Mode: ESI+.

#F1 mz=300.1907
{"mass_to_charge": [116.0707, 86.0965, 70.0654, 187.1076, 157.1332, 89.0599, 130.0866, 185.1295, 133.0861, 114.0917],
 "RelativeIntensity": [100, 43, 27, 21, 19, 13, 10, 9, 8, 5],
 "assignment": ["C5H10NO2+ (C9H16N2O2 lost)", "C5H12N+", "C4H8N+", "C8H15N2O3+ (C6H11NO lost)", "C8H17N2O+ (C6H9NO3 lost)", "", "C6H12NO2+ (C8H14N2O2 lost)", "C9H17N2O2+ (C5H9NO2 lost)", "", "C6H12NO+ (C8H14N2O3 lost)"]}
Annotation: Tentatively Leu-Ala-Pro, CC(C)CC(N)C(=O)NC(C)C(=O)N1CCCC1C(=O)O or a related isomer (C14H25N3O4, [M+H]+). Confidence 0.51. RT = 57 s.
Candidates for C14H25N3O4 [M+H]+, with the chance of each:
- Leu-Ala-Pro, CC(C)CC(N)C(=O)NC(C)C(=O)N1CCCC1C(=O)O (0.08)
- Ile-Ala-Pro, CCC(C)C(N)C(=O)NC(C)C(=O)N1CCCC1C(=O)O (0.05)
- none of these (0.87)

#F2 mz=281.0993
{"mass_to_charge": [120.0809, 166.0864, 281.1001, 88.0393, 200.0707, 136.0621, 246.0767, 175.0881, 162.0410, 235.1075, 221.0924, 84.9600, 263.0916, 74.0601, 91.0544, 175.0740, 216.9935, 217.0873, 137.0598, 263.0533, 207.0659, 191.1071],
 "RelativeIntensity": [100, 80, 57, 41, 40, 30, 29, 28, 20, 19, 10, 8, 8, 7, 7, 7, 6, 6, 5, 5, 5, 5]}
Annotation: Small ions: 120.0809 C8H10N+, 91.0544 C7H7+, 88.0393 C3H6NO2+, 74.0601 C3H8NO+. RT = 59 s

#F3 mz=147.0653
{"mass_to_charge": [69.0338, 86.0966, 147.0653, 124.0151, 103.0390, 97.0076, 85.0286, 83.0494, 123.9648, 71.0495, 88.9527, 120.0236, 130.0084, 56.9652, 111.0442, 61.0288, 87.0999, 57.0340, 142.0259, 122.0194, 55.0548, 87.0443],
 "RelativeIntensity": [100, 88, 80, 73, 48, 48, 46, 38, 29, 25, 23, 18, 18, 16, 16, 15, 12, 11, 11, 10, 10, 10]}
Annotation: Mass differences fit 2 H2O to 111.0442, CH2O2 + H2O to 83.0494. Small ions: 103.0390 C4H7O3+, 87.0443 C4H7O2+, 85.0286 C4H5O2+, 83.0494 C5H7O+, 71.0495 C4H7O+, 69.0338 C4H5O+, 61.0288 C2H5O2+, 57.0340 C3H5O+, 55.0548 C4H7+. RT = 59 s

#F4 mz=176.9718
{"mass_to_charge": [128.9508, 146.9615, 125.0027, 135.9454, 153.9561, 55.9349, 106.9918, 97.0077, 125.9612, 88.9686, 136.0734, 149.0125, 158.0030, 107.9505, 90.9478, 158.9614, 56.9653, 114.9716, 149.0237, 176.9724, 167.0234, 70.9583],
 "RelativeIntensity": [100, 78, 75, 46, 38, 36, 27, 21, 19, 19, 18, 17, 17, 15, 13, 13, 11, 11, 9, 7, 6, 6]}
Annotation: Reads as inorganic or metal-containing ion. Confidence 0.80. RT = 59 s

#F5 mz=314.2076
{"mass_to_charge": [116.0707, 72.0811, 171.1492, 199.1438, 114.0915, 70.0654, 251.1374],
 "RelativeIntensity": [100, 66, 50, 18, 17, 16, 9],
 "assignment": ["C5H10NO2+ (C10H18N2O2 lost)", "C4H10N+", "C9H19N2O+ (C6H9NO3 lost)", "C10H19N2O2+ (C5H9NO2 lost)", "C6H12NO+", "C4H8N+", ""]}
Annotation: Tentatively Val-Val-Pro, CC(C)C(N)C(=O)NC(C(=O)N1CCCC1C(=O)O)C(C)C or a related isomer (C15H27N3O4, [M+H]+). Likely class: Carboxylic acids and derivatives. Confidence 0.60. RT = 60 s.
Candidates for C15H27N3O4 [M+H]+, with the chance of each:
- Val-Val-Pro, CC(C)C(N)C(=O)NC(C(=O)N1CCCC1C(=O)O)C(C)C (0.60)
- none of these (0.40)

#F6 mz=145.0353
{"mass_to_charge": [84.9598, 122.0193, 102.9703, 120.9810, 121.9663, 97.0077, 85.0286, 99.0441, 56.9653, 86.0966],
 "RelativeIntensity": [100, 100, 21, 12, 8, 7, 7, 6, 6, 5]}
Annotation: Small ions: 99.0441 C5H7O2+, 85.0286 C4H5O2+. RT = 60 s

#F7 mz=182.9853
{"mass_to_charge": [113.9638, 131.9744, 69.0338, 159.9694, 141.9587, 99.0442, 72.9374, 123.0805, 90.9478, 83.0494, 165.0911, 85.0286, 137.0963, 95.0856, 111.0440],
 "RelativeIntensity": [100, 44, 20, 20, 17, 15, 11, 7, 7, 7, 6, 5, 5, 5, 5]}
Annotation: Reads as inorganic or metal-containing ion. A better scan would help confirm this. Confidence 0.78. RT = 61 s

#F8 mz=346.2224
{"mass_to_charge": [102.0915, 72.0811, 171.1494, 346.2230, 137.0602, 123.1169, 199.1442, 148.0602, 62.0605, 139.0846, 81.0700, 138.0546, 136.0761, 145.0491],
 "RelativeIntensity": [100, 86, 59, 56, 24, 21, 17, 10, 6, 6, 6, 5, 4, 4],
 "assignment": ["C5H12NO+", "C4H10N+", "", "C17H32NO6+ precursor", "C8H9O2+", "", "", "C5H10NO4+ (C12H22O2 lost)", "C2H8NO+", "", "C6H9+", "C7H8NO2+", "C8H10NO+", "C6H9O4+"]}
Annotation: Ion C17H32NO6+, likely [M+H]+ of C17H31NO6; structure open. A better scan would help confirm this. Confidence 0.90. RT = 61 s.
Candidates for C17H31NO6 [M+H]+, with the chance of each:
- CC1(C)CC(OC(=O)CCC(=O)OCCO)CC(C)(C)N1CCO (in silico) (0.13)
- CC1(C)CC(OCCOC(=O)CCC(=O)O)CC(C)(C)N1CCO (in silico) (0.04)
- none of these (0.83)

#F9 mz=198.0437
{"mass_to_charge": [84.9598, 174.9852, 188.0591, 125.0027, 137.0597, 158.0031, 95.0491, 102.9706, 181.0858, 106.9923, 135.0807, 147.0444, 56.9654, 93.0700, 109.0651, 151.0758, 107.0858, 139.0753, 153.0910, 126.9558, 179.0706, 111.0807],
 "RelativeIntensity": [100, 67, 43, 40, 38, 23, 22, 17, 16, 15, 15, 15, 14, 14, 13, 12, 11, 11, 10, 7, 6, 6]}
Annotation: Small ions: 135.0807 C9H11O+, 109.0651 C7H9O+, 93.0700 C7H9+. RT = 61 s

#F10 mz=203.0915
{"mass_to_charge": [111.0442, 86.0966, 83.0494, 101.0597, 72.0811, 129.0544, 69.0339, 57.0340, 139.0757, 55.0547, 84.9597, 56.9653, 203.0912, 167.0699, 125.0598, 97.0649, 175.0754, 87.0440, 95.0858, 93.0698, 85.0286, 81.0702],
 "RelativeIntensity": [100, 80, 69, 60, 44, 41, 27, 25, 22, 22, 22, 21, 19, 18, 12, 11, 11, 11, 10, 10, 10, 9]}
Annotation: Mass differences fit 2 H2O to 167.0699, CH2O2 + H2O to 139.0757, C6H10O4 to 57.0340. Small ions: 125.0598 C7H9O2+, 111.0442 C6H7O2+, 101.0597 C5H9O2+, 97.0649 C6H9O+, 95.0858 C7H11+, 93.0698 C7H9+, 87.0440 C4H7O2+, 85.0286 C4H5O2+, 83.0494 C5H7O+, 81.0702 C6H9+, 72.0811 C4H10N+, 69.0339 C4H5O+, 57.0340 C3H5O+, 55.0547 C4H7+. RT = 63 s

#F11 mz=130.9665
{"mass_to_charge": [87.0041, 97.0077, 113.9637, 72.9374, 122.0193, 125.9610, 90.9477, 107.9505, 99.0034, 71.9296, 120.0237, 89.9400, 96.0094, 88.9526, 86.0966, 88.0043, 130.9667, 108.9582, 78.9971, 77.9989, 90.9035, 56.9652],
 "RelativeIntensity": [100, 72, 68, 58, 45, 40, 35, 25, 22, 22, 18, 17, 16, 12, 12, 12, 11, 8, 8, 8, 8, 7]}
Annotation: Probably not a sample metabolite as such: iron adduct ion, FeC2H5NO2+. Confidence 0.97. RT = 64 s

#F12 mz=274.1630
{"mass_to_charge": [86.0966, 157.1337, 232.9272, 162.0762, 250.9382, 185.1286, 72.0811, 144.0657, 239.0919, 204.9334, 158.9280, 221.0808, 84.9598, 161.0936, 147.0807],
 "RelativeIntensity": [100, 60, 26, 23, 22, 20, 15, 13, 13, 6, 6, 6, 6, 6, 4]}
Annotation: Small ions: 157.1337 C8H17N2O+, 86.0966 C5H12N+, 72.0811 C4H10N+. RT = 64 s

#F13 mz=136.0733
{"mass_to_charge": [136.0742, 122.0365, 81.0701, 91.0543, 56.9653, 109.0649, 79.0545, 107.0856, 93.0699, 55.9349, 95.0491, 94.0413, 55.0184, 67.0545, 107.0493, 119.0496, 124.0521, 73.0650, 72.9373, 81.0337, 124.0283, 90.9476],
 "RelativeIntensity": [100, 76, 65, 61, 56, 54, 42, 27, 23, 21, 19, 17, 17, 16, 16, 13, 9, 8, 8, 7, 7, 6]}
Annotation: Composition C6H11NNaO+; not identified further. This ion alone may not settle the call. RT = 64 s

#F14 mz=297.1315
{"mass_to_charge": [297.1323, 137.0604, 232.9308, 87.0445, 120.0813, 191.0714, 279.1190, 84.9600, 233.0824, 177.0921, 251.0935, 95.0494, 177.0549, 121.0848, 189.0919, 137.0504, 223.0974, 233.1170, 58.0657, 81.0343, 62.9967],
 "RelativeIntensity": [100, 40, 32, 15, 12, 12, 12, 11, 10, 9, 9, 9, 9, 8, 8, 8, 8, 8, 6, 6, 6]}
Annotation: Mass differences fit CH2O2 + H2O to 233.1170. Small ions: 120.0813 C8H10N+, 95.0494 C6H7O+, 87.0445 C4H7O2+, 81.0343 C5H5O+, 58.0657 C3H8N+. RT = 66 s

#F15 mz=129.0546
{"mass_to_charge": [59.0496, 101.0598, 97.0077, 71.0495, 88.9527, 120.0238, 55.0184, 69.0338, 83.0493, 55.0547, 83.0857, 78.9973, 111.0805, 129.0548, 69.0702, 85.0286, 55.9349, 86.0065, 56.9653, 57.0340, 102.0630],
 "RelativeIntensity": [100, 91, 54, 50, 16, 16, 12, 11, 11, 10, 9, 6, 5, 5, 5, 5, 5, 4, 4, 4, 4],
 "assignment": ["C3H7O+ (C3H2O2 lost)", "C5H9O2+ (CO lost)", "", "C4H7O+ (C2H2O2 lost)", "", "", "C3H3O+ (C3H6O2 lost)", "C4H5O+ (C2H4O2 lost)", "C5H7O+ (CH2O2 lost)", "C4H7+ (C2H2O3 lost)", "", "", "", "C6H9O3+ precursor", "", "C4H5O2+ (C2H4O lost)", "", "", "", "C3H5O+ (C3H4O2 lost)", ""]}
Annotation: Ion C6H9O3+, likely [M+H]+ of C6H8O3; structure open. Confidence 0.73. RT = 66 s.
Candidates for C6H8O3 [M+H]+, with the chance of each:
- 4-methoxy-2-methyl-2H-furan-5-one, COC1=CC(C)OC1=O (0.08)
- COC1=C(C)OCC1=O (in silico) (0.06)
- none of these (0.86)

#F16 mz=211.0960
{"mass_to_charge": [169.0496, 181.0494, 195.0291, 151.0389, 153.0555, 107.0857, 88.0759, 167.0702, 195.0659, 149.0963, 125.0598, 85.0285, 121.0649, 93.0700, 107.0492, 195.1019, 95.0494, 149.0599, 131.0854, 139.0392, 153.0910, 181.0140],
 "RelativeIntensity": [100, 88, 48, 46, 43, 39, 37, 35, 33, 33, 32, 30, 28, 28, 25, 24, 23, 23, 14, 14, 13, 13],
 "assignment": ["C8H9O4+ (C3H6 lost)", "C9H9O4+ (C2H6 lost)", "", "C8H7O3+ (C3H8O lost)", "C8H9O3+ (C3H6O lost)", "C8H11+ (C3H4O4 lost)", "", "C9H11O3+ (C2H4O lost)", "C10H11O4+ (CH4 lost)", "C10H13O+ (CH2O3 lost)", "C7H9O2+ (C4H6O2 lost)", "C4H5O2+ (C7H10O2 lost)", "C8H9O+ (C3H6O3 lost)", "C7H9+ (C4H6O4 lost)", "C7H7O+ (C4H8O3 lost)", "", "C6H7O+ (C5H8O3 lost)", "C9H9O2+ (C2H6O2 lost)", "", "C7H7O3+ (C4H8O lost)", "C9H13O2+ (C2H2O2 lost)", ""]}
Annotation: Ion C11H15O4+, likely [M+H]+ of C11H14O4; structure open. Confidence 0.84. RT = 66 s

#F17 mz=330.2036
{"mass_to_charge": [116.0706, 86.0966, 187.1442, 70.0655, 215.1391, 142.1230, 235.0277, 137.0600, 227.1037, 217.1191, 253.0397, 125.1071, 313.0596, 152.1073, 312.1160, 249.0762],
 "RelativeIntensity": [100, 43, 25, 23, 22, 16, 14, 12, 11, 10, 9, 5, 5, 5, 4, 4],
 "assignment": ["C5H10NO2+", "C5H12N+", "C9H19N2O2+ (C6H9NO3 lost)", "C4H8N+", "C10H19N2O3+ (C5H9NO2 lost)", "C8H16NO+ (C7H12N2O4 lost)", "", "C8H9O2+ (C7H19N3O3 lost)", "C10H15N2O4+ (C5H13NO lost)", "C9H17N2O4+ (C6H11NO lost)", "", "C7H13N2+", "", "C9H14NO+ (C6H14N2O4 lost)", "", ""]}
Annotation: Tentatively Ile-Thr-Pro, CCC(C)C(N)C(=O)NC(C(=O)N1CCCC1C(=O)O)C(C)O or a related isomer (C15H27N3O5, [M+H]+). Confidence 0.52. RT = 67 s.
Candidates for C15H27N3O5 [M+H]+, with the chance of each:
- Ile-Thr-Pro, CCC(C)C(N)C(=O)NC(C(=O)N1CCCC1C(=O)O)C(C)O (0.25)
- Leu-Thr-Pro, CC(C)CC(N)C(=O)NC(C(=O)N1CCCC1C(=O)O)C(C)O (0.13)
- none of these (0.62)

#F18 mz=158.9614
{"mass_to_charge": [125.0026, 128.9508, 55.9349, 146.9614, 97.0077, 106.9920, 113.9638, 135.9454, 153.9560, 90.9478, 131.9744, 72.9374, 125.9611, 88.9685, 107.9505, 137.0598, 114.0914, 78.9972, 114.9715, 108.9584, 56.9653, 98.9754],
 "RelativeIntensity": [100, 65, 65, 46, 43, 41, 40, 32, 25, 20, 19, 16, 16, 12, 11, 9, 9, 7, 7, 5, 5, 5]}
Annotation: Reads as inorganic or metal-containing ion. Confidence 0.80. RT = 67 s

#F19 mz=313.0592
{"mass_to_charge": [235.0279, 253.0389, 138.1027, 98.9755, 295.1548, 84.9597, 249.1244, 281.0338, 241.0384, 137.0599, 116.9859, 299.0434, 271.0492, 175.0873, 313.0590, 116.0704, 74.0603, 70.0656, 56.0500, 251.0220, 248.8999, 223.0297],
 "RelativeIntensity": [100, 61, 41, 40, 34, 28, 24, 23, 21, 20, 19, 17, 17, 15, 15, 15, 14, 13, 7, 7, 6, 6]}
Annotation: Probably not a sample metabolite as such: calcium adduct ion, CaC12H17O7+. Confidence 0.51. RT = 67 s

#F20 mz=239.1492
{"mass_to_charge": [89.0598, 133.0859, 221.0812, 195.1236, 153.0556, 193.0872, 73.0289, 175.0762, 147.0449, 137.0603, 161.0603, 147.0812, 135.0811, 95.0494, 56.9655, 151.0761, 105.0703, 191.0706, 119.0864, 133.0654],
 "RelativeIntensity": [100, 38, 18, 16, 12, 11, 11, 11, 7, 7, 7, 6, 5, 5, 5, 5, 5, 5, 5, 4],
 "assignment": ["C4H9O2+ (C6H14O4 lost)", "", "", "C8H19O5+ (C2H4O lost)", "", "", "C3H5O2+ (C7H18O4 lost)", "", "", "C8H9O2+ (C2H14O4 lost)", "", "", "C9H11O+ (CH12O5 lost)", "C6H7O+ (C4H16O5 lost)", "", "C9H11O2+ (CH12O4 lost)", "C8H9+ (C2H14O6 lost)", "", "C9H11+ (CH12O6 lost)", ""]}
Annotation: Tentatively pentaethylene glycol, OCCOCCOCCOCCOCCO or a related isomer (C10H22O6, [M+H]+). Likely class: Organooxygen compounds. Confidence 0.70. RT = 69 s.
Candidates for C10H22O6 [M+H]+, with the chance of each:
- pentaethylene glycol, OCCOCCOCCOCCOCCO (0.43)
- 4-[2-[2-(2-hydroxyethoxy)ethoxy]ethoxy]butane-1,3-diol, OCCOCCOCCOCC(O)CCO (0.03)
- none of these (0.54)

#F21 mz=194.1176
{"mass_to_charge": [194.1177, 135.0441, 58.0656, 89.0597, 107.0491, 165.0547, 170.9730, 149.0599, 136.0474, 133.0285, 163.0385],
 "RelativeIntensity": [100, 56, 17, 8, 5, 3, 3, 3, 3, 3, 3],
 "assignment": ["C11H16NO2+ precursor", "C8H7O2+ (C3H9N lost)", "C3H8N+ (C8H8O2 lost)", "", "C7H7O+ (C4H9NO lost)", "", "", "C9H9O2+ (C2H7N lost)", "", "", ""]}
Annotation: Ion formula probably C11H16NO2+. Confidence 0.66. RT = 69 s.
Candidates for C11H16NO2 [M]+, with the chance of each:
- (3-carboxyphenyl)methyl-trimethylazanium, C[N+](C)(C)Cc1cccc(C(=O)O)c1 (0.47)
- (4-carboxyphenyl)methyl-trimethylazanium, C[N+](C)(C)Cc1ccc(C(=O)O)cc1 (0.05)
- none of these (0.48)

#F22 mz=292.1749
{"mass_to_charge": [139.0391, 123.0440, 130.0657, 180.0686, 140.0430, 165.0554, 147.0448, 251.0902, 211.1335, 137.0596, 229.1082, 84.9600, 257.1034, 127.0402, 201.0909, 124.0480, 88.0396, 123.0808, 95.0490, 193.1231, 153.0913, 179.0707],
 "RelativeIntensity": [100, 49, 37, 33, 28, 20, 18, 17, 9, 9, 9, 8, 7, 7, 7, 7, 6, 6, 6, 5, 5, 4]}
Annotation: Small ions: 130.0657 C9H8N+, 123.0808 C8H11O+, 88.0396 C3H6NO2+. RT = 70 s

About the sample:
Source given for the study: environmental samples
Acquired on: Q Exactive
Preparation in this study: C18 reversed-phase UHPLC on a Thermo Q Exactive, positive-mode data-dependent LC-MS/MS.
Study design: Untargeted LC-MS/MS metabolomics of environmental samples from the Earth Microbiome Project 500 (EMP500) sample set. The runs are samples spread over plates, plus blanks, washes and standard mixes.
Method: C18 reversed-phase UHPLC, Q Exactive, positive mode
Data set: EMP 500 Metabolomics
Accession: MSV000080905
